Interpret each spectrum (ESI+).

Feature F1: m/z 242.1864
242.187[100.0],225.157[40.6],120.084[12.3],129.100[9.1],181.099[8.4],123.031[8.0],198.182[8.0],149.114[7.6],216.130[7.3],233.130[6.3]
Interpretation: Ion formula C12H24N3O2+; adduct and structure open. A better scan would help confirm this. Elutes at 365 s.

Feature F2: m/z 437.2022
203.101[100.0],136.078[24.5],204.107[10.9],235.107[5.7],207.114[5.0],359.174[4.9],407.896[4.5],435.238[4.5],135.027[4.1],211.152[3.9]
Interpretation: Ion C20H29N4O7+, likely [M+H]+ of C20H28N4O7; structure open. A better scan would help confirm this. Elutes at 370 s.
Peak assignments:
203.101 C8H15N2O4+
207.114 C11H15N2O2+
235.107 C12H15N2O3+
Candidates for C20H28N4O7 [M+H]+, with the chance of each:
CC(N)C(=O)NC(Cc1ccc(O)cc1)C(=O)N1CCCC1C(=O)NC(CO)C(=O)O (in silico) 0.17
not listed 0.83

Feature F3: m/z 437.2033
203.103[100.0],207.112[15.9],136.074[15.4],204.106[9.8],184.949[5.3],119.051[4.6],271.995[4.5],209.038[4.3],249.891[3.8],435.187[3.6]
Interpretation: Ion C20H29N4O7+, likely [M+H]+ of C20H28N4O7; structure open. Elutes at 363 s.
Peak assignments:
203.103 C8H15N2O4+
207.112 C11H15N2O2+
Candidates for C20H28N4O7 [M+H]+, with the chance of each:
CC(N)C(=O)NC(Cc1ccc(O)cc1)C(=O)N1CCCC1C(=O)NC(CO)C(=O)O (in silico) 0.21
not listed 0.79

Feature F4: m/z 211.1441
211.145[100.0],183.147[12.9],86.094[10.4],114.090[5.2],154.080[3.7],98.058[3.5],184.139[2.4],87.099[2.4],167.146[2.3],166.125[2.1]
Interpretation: [M+H]+ of C11H18N2O2; a weak lead is Cyclo(proline-leucine), CC(C)CC1NC(=O)C2CCCN2C1=O or something close to it. Elutes at 390 s.

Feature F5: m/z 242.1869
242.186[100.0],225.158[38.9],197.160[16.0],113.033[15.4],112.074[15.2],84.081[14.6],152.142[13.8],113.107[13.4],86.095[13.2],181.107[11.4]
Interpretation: Ion C12H24N3O2+, likely [M+H]+ of C12H23N3O2; structure open. A better scan would help confirm this. Elutes at 419 s.
Peak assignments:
84.081 C5H10N+
86.095 C5H12N+
112.074 C6H10NO+
113.033 C4H5N2O2+
113.107 C6H13N2+
152.142 C10H18N+
225.158 C12H21N2O2+
242.186 C12H24N3O2+ precursor

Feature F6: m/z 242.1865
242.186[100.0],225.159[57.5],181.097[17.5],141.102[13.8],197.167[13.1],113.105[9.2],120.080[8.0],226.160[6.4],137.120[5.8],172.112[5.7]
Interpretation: Tentative composition C12H24N3O2+. Elutes at 418 s.
Peak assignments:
113.105 C6H13N2+
120.080 C8H10N+
141.102 C7H13N2O+
225.159 C12H21N2O2+
242.186 C12H24N3O2+ precursor

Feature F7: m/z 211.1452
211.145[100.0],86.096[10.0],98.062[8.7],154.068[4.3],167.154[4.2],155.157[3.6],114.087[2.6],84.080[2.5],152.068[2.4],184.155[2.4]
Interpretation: [M+H]+ of C11H18N2O2; a weak lead is Cyclo(proline-leucine), CC(C)CC1NC(=O)C2CCCN2C1=O or something close to it. Elutes at 425 s.

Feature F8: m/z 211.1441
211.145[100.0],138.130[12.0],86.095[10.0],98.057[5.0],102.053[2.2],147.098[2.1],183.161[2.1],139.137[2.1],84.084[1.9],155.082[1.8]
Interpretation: Ion C11H19N2O2+, likely [M+H]+ of C11H18N2O2; structure open. Elutes at 422 s.

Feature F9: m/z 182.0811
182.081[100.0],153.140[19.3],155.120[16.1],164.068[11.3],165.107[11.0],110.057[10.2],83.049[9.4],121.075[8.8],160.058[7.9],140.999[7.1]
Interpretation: Ion formula C9H12NO3+; adduct and structure open. A better scan would help confirm this. Elutes at 360 s.

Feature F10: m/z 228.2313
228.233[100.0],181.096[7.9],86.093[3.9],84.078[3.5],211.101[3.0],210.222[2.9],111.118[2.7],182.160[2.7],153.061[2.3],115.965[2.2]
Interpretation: Tentative composition C14H30NO+. A better scan would help confirm this. Elutes at 380 s.

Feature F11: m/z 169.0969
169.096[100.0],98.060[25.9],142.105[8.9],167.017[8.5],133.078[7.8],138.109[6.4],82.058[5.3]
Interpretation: Tentative composition C8H13N2O2+. Elutes at 364 s.

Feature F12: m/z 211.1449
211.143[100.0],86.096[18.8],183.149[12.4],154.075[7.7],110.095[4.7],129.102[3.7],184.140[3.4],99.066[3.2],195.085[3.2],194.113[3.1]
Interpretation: Ion C11H19N2O2+, likely [M+H]+ of C11H18N2O2; structure open. Likely class: Carboxylic acids and derivatives. Elutes at 423 s.
Peak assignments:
86.096 C5H12N+
110.095 C7H12N+
129.102 C6H13N2O+
183.149 C10H19N2O+
211.143 C11H19N2O2+ precursor
Candidates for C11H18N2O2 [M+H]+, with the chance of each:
Cyclo(proline-leucine), CC(C)CC1NC(=O)C2CCCN2C1=O 0.21
CCCCC1NC(=O)C2CCCN2C1=O 0.04
not listed 0.75

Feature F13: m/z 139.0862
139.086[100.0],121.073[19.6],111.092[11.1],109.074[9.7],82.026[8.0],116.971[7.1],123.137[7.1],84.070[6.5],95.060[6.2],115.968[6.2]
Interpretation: Ion formula C7H11N2O+; adduct and structure open. A better scan would help confirm this. Elutes at 365 s.

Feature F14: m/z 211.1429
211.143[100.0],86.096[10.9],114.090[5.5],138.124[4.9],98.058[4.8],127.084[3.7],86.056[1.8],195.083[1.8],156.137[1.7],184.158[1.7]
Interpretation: [M+H]+ of C11H18N2O2; a weak lead is Cyclo(proline-leucine), CC(C)CC1NC(=O)C2CCCN2C1=O or something close to it. Likely class: Carboxylic acids and derivatives. Elutes at 406 s.
Peak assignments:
86.096 C5H12N+
98.058 C5H8NO+
114.090 C6H12NO+
156.137 C9H18NO+
Candidates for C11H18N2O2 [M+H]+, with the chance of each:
Cyclo(proline-leucine), CC(C)CC1NC(=O)C2CCCN2C1=O 0.43
CCCCC1NC(=O)C2CCCN2C1=O 0.11
not listed 0.46

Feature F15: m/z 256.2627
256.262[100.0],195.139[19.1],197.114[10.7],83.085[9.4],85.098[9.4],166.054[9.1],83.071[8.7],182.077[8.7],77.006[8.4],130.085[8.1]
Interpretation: Tentative composition C16H34NO+. A better scan would help confirm this. Elutes at 422 s.

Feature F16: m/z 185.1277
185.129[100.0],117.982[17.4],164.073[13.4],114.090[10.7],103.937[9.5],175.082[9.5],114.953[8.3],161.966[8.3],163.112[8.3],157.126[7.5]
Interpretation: Tentative composition C9H17N2O2+. A better scan would help confirm this. Elutes at 375 s.

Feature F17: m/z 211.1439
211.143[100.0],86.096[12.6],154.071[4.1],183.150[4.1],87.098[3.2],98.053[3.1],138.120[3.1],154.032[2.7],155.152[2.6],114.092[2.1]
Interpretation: Ion C11H19N2O2+, likely [M+H]+ of C11H18N2O2; structure open. Elutes at 388 s.

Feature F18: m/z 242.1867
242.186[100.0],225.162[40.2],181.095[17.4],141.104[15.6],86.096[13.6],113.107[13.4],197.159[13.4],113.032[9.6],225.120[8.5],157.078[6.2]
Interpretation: Tentative composition C12H24N3O2+. A better scan would help confirm this. Elutes at 418 s.

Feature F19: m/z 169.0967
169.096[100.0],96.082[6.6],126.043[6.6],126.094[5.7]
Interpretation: Ion C8H13N2O2+, likely [M+H]+ of C8H12N2O2; structure open. Elutes at 417 s.
Peak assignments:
96.082 C6H10N+
169.096 C8H13N2O2+ precursor
Candidates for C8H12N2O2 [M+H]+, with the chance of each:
Cyclo(-Ala-Pro), CC1N=C(O)C2CCCN2C1=O 0.28
Hexamethylene diisocyanate, O=C=NCCCCCCN=C=O 0.15
6-butyl-1H-pyrimidine-2,4-dione, CCCCc1cc(=O)[nH]c(=O)[nH]1 0.08
not listed 0.49

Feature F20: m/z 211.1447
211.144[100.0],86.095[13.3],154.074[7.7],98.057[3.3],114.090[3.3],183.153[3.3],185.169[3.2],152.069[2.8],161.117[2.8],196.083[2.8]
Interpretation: [M+H]+ of C11H18N2O2; a weak lead is Cyclo(proline-leucine), CC(C)CC1NC(=O)C2CCCN2C1=O or something close to it. Likely class: Carboxylic acids and derivatives. Elutes at 395 s.
Peak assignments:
86.095 C5H12N+
114.090 C6H12NO+
152.069 C8H10NO2+
211.144 C11H19N2O2+ precursor
Candidates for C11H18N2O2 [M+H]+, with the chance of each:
Cyclo(proline-leucine), CC(C)CC1NC(=O)C2CCCN2C1=O 0.43
CCCCC1NC(=O)C2CCCN2C1=O 0.08
not listed 0.49

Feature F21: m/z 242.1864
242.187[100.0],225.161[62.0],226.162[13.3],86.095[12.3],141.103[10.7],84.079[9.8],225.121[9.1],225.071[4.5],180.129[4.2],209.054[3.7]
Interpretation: Ion formula C12H24N3O2+; adduct and structure open. A better scan would help confirm this. Elutes at 365 s.
Peak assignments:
84.079 C5H10N+
86.095 C5H12N+
141.103 C7H13N2O+
225.161 C12H21N2O2+
242.187 C12H24N3O2+ precursor

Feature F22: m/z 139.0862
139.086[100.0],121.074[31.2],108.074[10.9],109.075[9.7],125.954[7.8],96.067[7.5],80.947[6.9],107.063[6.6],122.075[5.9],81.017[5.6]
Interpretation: Ion C7H11N2O+, likely [M+H]+ of C7H10N2O; structure open. Elutes at 366 s.
Peak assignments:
109.075 C6H9N2+
121.074 C7H9N2+
139.086 C7H11N2O+ precursor
Candidates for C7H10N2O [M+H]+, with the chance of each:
1-hydroxy-N,3-dimethylpyridin-2-imine, CN=c1c(C)cccn1O 0.26
7-methyl-6,7-dihydro-5H-pyrrolo[1,2-a]imidazol-6-ol, CC1c2nccn2CC1O 0.06
CCc1cncc(CO)n1 (in silico) 0.03
not listed 0.65

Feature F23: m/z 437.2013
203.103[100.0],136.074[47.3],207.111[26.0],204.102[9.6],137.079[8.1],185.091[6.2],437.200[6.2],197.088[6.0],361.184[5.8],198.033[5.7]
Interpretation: Ion C20H29N4O7+, likely [M+H]+ of C20H28N4O7; structure open. Elutes at 421 s.
Peak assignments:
136.074 C8H10NO+
185.091 C8H13N2O3+
197.088 C4H13N4O5+
203.103 C8H15N2O4+
204.102 C12H14NO2+
207.111 C11H15N2O2+
361.184 C18H25N4O4+
437.200 C20H29N4O7+ precursor
Candidates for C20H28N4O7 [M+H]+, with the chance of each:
CC(N)C(=O)NC(Cc1ccc(O)cc1)C(=O)N1CCCC1C(=O)NC(CO)C(=O)O (in silico) 0.21
not listed 0.79

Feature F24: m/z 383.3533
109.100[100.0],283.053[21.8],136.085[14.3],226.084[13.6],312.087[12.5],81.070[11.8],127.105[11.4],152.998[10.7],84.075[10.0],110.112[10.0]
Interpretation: Tentative composition C24H47O3+. Elutes at 420 s.
Peak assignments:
81.070 C6H9+
109.100 C8H13+
Candidates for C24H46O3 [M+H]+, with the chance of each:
4-(oxolan-2-yl)butan-2-yl hexadecanoate, CCCCCCCCCCCCCCCC(=O)OC(C)CCC1CCCO1 0.08
CCCCCCCCCCCCCCCC(=O)OC(C)C1CCC(O)CC1 (in silico) 0.03
not listed 0.89

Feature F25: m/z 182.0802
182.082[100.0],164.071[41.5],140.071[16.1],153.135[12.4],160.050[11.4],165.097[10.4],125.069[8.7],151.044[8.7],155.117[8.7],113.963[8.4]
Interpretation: Ion formula C9H12NO3+; adduct and structure open. A better scan would help confirm this. Elutes at 362 s.

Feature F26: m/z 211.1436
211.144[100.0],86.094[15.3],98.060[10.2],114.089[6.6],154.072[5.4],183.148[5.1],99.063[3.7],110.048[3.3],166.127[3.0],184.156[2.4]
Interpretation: Ion formula C11H19N2O2+; adduct and structure open. Elutes at 374 s.

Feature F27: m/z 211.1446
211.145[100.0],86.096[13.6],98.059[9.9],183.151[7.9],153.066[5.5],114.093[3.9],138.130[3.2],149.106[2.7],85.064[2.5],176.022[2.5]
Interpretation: [M+H]+ of C11H18N2O2; a weak lead is Cyclo(proline-leucine), CC(C)CC1NC(=O)C2CCCN2C1=O or something close to it. Likely class: Carboxylic acids and derivatives. Elutes at 400 s.
Peak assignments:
85.064 C5H9O+
86.096 C5H12N+
98.059 C5H8NO+
149.106 C9H13N2+
153.066 C7H9N2O2+
211.145 C11H19N2O2+ precursor
Candidates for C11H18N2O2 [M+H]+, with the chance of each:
Cyclo(proline-leucine), CC(C)CC1NC(=O)C2CCCN2C1=O 0.43
CCCCC1NC(=O)C2CCCN2C1=O 0.06
not listed 0.51

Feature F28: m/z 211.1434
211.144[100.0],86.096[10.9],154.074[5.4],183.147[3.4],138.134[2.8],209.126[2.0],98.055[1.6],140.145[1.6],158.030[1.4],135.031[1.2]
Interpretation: [M+H]+ of C11H18N2O2; a weak lead is Cyclo(proline-leucine), CC(C)CC1NC(=O)C2CCCN2C1=O or something close to it. Likely class: Carboxylic acids and derivatives. A better scan would help confirm this. Elutes at 378 s.
Peak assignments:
86.096 C5H12N+
183.147 C10H19N2O+
211.144 C11H19N2O2+ precursor
Candidates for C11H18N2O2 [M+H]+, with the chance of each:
Cyclo(proline-leucine), CC(C)CC1NC(=O)C2CCCN2C1=O 0.39
CCCCC1NC(=O)C2CCCN2C1=O 0.05
not listed 0.56

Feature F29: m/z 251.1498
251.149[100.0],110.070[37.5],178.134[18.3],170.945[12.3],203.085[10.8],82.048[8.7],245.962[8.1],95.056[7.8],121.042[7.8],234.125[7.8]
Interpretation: Tentative composition C12H19N4O2+. Elutes at 419 s.
Peak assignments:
110.070 C5H8N3+
178.134 C10H16N3+
234.125 C12H16N3O2+
251.149 C12H19N4O2+ precursor

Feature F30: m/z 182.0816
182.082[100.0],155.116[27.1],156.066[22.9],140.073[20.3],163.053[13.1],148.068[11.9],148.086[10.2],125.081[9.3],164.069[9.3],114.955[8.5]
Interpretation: Ion formula C9H12NO3+; adduct and structure open. A better scan would help confirm this. Elutes at 424 s.

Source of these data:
Source: Staphylococcus haemolyticus
MS platform: maXis 4G
Preparation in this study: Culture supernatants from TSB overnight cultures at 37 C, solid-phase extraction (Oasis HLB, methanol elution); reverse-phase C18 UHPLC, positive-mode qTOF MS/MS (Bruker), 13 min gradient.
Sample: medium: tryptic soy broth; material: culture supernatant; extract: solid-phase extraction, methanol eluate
Title: AMG Bloom Attack
